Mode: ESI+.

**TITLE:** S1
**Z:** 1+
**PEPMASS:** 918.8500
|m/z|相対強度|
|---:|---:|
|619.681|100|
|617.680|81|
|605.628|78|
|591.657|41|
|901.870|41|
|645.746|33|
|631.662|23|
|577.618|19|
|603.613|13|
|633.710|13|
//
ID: Tentative composition C58H112NO6+. RT = 28.9 min

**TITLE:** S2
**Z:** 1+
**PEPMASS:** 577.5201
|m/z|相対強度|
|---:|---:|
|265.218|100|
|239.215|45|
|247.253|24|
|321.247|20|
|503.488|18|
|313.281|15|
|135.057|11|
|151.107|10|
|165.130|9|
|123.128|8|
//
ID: Tentative composition C37H69O4+. RT = 28.9 min

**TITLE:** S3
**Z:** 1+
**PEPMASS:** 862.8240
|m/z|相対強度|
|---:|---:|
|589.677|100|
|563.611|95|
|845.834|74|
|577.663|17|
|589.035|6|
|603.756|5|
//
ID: Ion formula C55H108NO5+; adduct and structure open. A better scan would help confirm this. RT = 28.9 min

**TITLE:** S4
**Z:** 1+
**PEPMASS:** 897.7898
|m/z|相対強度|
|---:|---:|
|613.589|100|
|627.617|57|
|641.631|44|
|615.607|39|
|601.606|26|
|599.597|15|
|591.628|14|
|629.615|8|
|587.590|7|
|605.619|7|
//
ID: Tentative composition C56H106NaO6+. Another ion of the same compound would help confirm this. RT = 28.9 min

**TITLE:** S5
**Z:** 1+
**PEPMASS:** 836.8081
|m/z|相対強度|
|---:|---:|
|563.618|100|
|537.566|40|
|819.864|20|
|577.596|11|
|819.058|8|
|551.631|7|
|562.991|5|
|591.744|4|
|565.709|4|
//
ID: Tentative composition C53H106NO5+. RT = 29.0 min

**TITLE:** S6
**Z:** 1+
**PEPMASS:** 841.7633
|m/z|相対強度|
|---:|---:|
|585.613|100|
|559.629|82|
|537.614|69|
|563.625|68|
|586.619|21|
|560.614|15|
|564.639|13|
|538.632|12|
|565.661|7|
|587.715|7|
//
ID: Ion formula C53H102NaO5+; adduct and structure open. Another ion of the same compound would help confirm this. RT = 29.0 min

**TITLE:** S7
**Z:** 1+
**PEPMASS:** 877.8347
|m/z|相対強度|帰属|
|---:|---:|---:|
|578.588|100|C38H76NO2+|
|577.569|56|C37H73N2O2+|
|604.580|50||
|603.522|28||
|817.849|17||
|860.600|17||
|575.640|10||
|605.674|9|C41H85N2+|
|576.702|8||
|819.767|7||
//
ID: Tentative composition C55H109N2O5+. A better scan would help confirm this. Estimated probability 0.76. RT = 29.0 min

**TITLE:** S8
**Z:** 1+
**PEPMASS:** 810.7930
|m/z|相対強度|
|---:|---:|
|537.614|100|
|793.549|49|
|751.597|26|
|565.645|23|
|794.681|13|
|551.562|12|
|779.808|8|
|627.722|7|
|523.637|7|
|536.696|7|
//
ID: Tentative composition C51H104NO5+. A better scan would help confirm this. RT = 29.0 min

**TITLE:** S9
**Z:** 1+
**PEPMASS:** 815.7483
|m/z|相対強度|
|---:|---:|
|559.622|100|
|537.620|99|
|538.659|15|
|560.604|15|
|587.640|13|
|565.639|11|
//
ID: Tentative composition C51H100NaO5+. Another ion of the same compound would help confirm this. RT = 29.0 min

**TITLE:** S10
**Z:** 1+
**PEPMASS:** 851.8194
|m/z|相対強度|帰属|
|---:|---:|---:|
|578.565|100||
|577.581|56||
|851.830|50||
|552.608|48|C37H78NO+|
|551.530|39||
|834.888|18||
|550.572|16||
|549.589|9||
|580.650|9||
|833.573|9||
//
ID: Tentative composition C53H107N2O5+. A better scan would help confirm this. Estimated probability 0.72. RT = 29.0 min

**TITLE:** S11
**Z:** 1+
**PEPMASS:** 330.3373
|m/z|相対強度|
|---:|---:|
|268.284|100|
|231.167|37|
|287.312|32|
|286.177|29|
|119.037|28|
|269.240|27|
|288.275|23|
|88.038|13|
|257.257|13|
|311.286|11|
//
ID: Tentative composition C20H44NO2+. Some main peaks are unassigned, so the spectrum may be mixed. RT = 29.1 min

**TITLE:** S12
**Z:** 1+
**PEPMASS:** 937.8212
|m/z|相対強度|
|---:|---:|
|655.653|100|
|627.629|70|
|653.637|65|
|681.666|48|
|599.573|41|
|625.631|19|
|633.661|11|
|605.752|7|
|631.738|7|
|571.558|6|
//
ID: Ion formula C59H110NaO6+; adduct and structure open. A better scan would help confirm this. RT = 29.1 min

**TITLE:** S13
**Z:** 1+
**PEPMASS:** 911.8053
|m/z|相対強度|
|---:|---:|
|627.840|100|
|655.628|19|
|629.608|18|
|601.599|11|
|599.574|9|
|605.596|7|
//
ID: Ion formula C57H108NaO6+; adduct and structure open. A better scan would help confirm this. Some main peaks are unassigned, so the spectrum may be mixed. RT = 29.1 min

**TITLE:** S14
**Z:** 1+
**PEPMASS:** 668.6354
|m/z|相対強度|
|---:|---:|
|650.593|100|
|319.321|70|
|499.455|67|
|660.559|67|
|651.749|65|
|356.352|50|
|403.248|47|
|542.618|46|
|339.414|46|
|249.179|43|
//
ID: Tentative composition C45H82NO2+. A better scan would help confirm this. RT = 29.1 min

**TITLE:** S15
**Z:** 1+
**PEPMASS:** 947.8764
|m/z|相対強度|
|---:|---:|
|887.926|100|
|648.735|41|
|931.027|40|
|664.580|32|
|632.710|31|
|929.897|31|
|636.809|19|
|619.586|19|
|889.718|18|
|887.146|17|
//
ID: Tentative composition C59H115N2O6+. Another ion of the same compound would help confirm this. RT = 29.1 min

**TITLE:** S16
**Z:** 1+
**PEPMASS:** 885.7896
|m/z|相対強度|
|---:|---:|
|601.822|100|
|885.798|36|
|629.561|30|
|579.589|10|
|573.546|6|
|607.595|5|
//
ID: Ion formula C55H106NaO6+; adduct and structure open. A better scan would help confirm this. Some main peaks are unassigned, so the spectrum may be mixed. RT = 29.2 min

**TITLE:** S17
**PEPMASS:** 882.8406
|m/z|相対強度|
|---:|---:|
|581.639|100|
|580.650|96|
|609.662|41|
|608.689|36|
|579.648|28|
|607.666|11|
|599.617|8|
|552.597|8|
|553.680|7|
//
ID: Tentative composition C55H110NO6+. What was isolated is the M+2 isotope of that ion. RT = 29.2 min

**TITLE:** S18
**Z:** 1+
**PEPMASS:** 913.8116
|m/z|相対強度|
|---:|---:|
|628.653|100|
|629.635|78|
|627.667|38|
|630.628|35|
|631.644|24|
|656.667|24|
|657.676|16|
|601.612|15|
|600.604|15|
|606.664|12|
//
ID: Tentative composition C57H108NaO6+. What was isolated is the M+2 isotope of that ion. RT = 29.2 min

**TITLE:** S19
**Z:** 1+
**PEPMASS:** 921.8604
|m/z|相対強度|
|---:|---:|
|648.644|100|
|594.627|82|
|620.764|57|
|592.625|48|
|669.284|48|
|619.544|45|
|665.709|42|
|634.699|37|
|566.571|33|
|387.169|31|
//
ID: Tentative composition C57H113N2O6+. Another ion of the same compound would help confirm this. RT = 29.2 min

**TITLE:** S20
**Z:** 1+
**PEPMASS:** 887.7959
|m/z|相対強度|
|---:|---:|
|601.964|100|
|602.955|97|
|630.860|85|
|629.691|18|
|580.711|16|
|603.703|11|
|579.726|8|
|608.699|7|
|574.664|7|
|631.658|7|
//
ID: Ion formula C55H106NaO6+; adduct and structure open. What was isolated is the M+2 isotope of that ion. RT = 29.2 min

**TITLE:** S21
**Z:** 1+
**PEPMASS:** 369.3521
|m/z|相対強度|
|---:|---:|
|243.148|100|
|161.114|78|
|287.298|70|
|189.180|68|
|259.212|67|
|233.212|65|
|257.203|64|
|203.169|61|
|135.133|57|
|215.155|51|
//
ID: Ion formula C27H45+; adduct and structure open. A better scan would help confirm this. Some main peaks are unassigned, so the spectrum may be mixed. RT = 29.2 min

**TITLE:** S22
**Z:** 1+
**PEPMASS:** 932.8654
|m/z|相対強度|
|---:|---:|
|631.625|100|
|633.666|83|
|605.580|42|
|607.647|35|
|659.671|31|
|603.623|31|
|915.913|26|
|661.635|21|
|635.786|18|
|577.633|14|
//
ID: Tentative composition C59H114NO6+. RT = 29.2 min

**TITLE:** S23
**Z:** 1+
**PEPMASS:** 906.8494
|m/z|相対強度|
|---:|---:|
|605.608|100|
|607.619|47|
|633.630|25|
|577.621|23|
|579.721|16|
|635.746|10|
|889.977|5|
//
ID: Tentative composition C57H112NO6+. RT = 29.2 min

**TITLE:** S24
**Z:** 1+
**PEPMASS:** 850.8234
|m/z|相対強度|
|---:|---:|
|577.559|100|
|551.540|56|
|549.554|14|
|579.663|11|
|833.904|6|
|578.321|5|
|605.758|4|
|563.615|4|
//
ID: Ion formula C54H108NO5+; adduct and structure open. A better scan would help confirm this. RT = 29.3 min

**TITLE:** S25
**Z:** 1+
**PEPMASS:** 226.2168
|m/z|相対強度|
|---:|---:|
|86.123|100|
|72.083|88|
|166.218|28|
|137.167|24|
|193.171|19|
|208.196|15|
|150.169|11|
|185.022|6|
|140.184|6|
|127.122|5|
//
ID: Tentative composition C14H28NO+. A better scan would help confirm this. Some main peaks are unassigned, so the spectrum may be mixed. RT = 29.3 min

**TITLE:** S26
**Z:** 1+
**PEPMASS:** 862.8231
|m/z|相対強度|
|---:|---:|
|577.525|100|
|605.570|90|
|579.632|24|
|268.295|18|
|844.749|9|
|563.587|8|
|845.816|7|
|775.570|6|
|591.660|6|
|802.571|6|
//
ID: Tentative composition C55H108NO5+. RT = 29.3 min

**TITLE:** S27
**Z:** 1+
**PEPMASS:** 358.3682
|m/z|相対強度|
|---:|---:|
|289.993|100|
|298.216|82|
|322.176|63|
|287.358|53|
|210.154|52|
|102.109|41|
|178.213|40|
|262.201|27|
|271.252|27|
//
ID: Tentative composition C22H48NO2+. RT = 29.3 min

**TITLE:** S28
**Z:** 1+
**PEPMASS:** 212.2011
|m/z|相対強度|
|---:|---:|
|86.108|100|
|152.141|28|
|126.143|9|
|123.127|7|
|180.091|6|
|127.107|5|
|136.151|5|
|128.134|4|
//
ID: Tentative composition C13H26NO+. RT = 29.3 min

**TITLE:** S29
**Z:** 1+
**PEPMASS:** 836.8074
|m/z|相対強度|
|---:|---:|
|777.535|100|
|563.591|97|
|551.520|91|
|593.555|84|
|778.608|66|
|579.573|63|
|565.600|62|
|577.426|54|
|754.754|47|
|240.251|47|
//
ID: Tentative composition C53H106NO5+. RT = 29.3 min

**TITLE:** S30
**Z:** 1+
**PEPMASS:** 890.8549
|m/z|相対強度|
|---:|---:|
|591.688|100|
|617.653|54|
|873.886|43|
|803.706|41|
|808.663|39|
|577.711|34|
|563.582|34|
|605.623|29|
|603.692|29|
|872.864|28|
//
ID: Tentative composition C57H112NO5+. RT = 29.4 min

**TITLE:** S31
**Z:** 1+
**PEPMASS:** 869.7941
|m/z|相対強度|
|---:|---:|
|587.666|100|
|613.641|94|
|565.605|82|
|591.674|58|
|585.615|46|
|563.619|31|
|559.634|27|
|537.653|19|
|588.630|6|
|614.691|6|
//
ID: Tentative composition C55H106NaO5+. Another ion of the same compound would help confirm this. RT = 29.4 min

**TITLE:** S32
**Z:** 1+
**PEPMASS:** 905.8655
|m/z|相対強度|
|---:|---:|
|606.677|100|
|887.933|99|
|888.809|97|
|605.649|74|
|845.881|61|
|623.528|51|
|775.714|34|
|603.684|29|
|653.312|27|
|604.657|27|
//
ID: Tentative composition C57H113N2O5+. Another ion of the same compound would help confirm this. RT = 29.4 min

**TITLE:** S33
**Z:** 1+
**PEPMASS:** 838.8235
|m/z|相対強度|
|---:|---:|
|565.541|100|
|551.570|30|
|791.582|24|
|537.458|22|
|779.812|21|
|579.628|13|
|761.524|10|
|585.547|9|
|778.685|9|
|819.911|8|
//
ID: Tentative composition C53H108NO5+. RT = 29.5 min

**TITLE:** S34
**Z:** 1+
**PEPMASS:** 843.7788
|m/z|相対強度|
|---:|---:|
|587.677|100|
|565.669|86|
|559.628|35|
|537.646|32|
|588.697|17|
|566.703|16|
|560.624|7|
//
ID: Tentative composition C53H104NaO5+. Another ion of the same compound would help confirm this. RT = 29.5 min

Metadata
Source: Homo sapiens
MS platform: LTQ Orbitrap Velos
Preparation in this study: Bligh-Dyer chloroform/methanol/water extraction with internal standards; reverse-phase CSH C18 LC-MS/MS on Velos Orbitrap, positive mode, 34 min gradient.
Strain: HEK293T
Treatment: viral protein NSP4 plasmid
Time: 48 h
Material: cells
Project: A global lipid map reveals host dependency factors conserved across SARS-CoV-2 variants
